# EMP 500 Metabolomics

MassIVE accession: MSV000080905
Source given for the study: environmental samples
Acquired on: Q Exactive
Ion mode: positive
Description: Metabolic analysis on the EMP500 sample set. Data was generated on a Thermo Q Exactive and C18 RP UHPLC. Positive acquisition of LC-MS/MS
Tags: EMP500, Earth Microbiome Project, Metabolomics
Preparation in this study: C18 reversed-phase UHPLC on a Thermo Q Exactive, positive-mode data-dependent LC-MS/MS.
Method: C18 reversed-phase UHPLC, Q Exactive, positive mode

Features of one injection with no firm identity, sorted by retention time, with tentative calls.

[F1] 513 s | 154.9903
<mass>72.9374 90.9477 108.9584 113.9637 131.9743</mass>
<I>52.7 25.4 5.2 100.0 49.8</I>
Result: Reads as inorganic or metal-containing ion. (p = 0.80)

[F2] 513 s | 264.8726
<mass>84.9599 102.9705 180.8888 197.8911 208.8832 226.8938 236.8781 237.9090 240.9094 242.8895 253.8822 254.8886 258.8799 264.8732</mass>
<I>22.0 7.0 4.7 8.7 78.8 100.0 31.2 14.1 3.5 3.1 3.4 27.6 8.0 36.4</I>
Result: Reads as inorganic or metal-containing ion. (p = 0.80)

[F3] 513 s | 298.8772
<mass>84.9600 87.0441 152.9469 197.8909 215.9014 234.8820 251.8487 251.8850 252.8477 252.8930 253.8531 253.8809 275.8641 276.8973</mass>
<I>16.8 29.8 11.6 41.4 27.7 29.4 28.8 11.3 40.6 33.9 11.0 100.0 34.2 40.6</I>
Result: Reads as inorganic or metal-containing ion. (p = 0.80)
